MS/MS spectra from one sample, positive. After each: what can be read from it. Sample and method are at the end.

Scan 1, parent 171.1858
171.1857 (int. 108)(C10H23N2+ (precursor))  143.1499 (int. 50)  142.1468 (int. 488)  141.1390 (int. 20)  128.1437 (int. 49)(C8H18N+ (C2H5N lost))  113.1075 (int. 133)(C6H13N2+ (C4H10 lost))  101.1156 (int. 64)  100.1121 (int. 1000)(C6H14N+ (C4H9N lost))  89.0710 (int. 47)  88.9528 (int. 35)  86.0965 (int. 43)(C5H12N+ (C5H11N lost))  72.0811 (int. 108)(C4H10N+ (C6H13N lost))  72.0447 (int. 33).
-> Likely formula C10H22N2 ([M+H]+, ion C10H23N2+). RT = 232 s.
Candidates for C10H22N2 [M+H]+, with the chance of each: N,N,N',N'-tetraethylethene-1,2-diamine, CCN(C=CN(CC)CC)CC: 0.17; something else: 0.83

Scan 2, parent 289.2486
227.1839 (int. 168)  226.1801 (int. 1000)(C13H24NO2+ (C2H9NO lost))  220.9341 (int. 110)  212.1967 (int. 60)  193.1117 (int. 57)  180.1749 (int. 87)(C12H22N+)  169.0859 (int. 58)  163.1484 (int. 58)(C12H19+)  139.9073 (int. 57)  91.8892 (int. 109)  90.9767 (int. 420)  87.9326 (int. 43)  78.8808 (int. 55)  53.9046 (int. 44).
-> Tentative composition C15H33N2O3+. Possibly formed in the source. RT = 231 s

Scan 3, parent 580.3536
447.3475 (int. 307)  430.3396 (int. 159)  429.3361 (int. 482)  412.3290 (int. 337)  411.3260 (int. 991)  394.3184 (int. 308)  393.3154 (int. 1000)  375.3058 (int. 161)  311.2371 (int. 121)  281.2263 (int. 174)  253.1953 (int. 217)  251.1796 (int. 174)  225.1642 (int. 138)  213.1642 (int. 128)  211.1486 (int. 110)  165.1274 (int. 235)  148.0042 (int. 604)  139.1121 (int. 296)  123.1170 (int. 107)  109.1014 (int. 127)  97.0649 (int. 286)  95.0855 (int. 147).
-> Low-mass fragments fit 139.1121 C9H15O+, 123.1170 C9H15+, 109.1014 C8H13+, 97.0649 C6H9O+, 95.0855 C7H11+. RT = 230 s

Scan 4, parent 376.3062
359.2697 (int. 144)  357.9379 (int. 79)  355.4333 (int. 84)  353.4279 (int. 96)  330.2426 (int. 138)  191.1078 (int. 102)(C12H15O2+)  151.0759 (int. 121)(C9H11O2+)  136.8315 (int. 66)  123.8450 (int. 69)  109.1013 (int. 106)(C8H13+)  107.0853 (int. 82)(C8H11+)  91.8897 (int. 163)  88.0759 (int. 142)  87.0918 (int. 457)  81.0700 (int. 89)(C6H9+)  71.0494 (int. 64)(C4H7O+)  70.0655 (int. 1000)  69.0703 (int. 87)(C5H9+)  67.0546 (int. 94)(C5H7+).
-> Tentative composition C20H42NO5+. This scan alone may not settle the call. RT = 232 s

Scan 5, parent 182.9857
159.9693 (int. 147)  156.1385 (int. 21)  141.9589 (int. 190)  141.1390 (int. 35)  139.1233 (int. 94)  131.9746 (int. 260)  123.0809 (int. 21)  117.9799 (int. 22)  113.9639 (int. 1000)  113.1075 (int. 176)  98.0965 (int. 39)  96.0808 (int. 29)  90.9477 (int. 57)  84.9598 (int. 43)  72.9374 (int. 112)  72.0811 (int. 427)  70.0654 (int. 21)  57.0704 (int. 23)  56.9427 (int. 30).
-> Likely inorganic or metal-containing ion. RT = 233 s

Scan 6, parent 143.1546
143.1545 (int. 188)(C8H19N2+ (precursor))  126.1280 (int. 27)  121.9664 (int. 142)  120.0239 (int. 66)  115.1187 (int. 55)  114.1154 (int. 1000)  113.1074 (int. 35)  103.9556 (int. 25)  102.9704 (int. 58)  101.1156 (int. 36)  101.0711 (int. 28)  100.1121 (int. 820)(C6H14N+ (C2H5N lost))  98.0965 (int. 43)(C6H12N+ (C2H7N lost))  98.0601 (int. 40)  86.0965 (int. 44)(C5H12N+ (C3H7N lost))  85.0762 (int. 100)(C4H9N2+ (C4H10 lost))  84.9598 (int. 338)  79.0181 (int. 30)  72.0811 (int. 288)(C4H10N+ (C4H9N lost))  70.0655 (int. 27)  62.9295 (int. 23)  58.0656 (int. 40)(C3H8N+ (C5H11N lost)).
-> Likely formula C8H18N2 ([M+H]+, ion C8H19N2+). RT = 234 s

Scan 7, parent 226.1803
226.1804 (int. 634)(C13H24NO2+ (precursor))  209.1654 (int. 91)  209.1538 (int. 122)(C13H21O2+ (NH3 lost))  208.1701 (int. 128)(C13H22NO+ (H2O lost))  184.2062 (int. 94)  180.1750 (int. 510)(C12H22N+ (CH2O2 lost))  173.1330 (int. 91)(C13H17+ (2 H2O + NH3 lost))  163.1480 (int. 239)(C12H19+ (CH5NO2 lost))  162.0076 (int. 113)  158.9642 (int. 84)  121.1014 (int. 139)(C9H13+)  107.0858 (int. 177)(C8H11+)  100.1121 (int. 569)(C6H14N+)  97.1014 (int. 155)(C7H13+)  95.0856 (int. 156)(C7H11+)  93.0700 (int. 126)(C7H9+)  90.9767 (int. 1000)  83.0857 (int. 292)(C6H11+)  81.0701 (int. 222)(C6H9+)  69.0702 (int. 132)(C5H9+)  67.0546 (int. 90)(C5H7+)  55.0548 (int. 91)(C4H7+).
-> Tentative composition C13H24NO2+. RT = 231 s

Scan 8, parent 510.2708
427.8268 (int. 27)  348.8184 (int. 23)  309.2249 (int. 24)  306.3695 (int. 23)  300.2048 (int. 64)  299.2008 (int. 426)(C20H27O2+)  254.1988 (int. 39)  253.1954 (int. 208)(C19H25+)  183.1173 (int. 61)(C14H15+)  172.1206 (int. 150)  171.1171 (int. 1000)(C13H15+)  157.1017 (int. 62)(C12H13+)  147.1169 (int. 36)  145.1015 (int. 42)(C11H13+)  136.0398 (int. 34)  131.0860 (int. 53)(C10H11+)  131.0345 (int. 25)  129.9285 (int. 23)  120.0811 (int. 73)  113.0237 (int. 25)  98.8937 (int. 23)  91.8890 (int. 42).
-> Tentative composition C26H40NO9+. RT = 232 s

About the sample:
Species: Mus musculus
Mass spectrometer: Q Exactive
Treatment: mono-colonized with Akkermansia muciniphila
Material: feces
Title: Mono-Colonized GF Reporter Mice
Keywords: Germ-free, Mouse
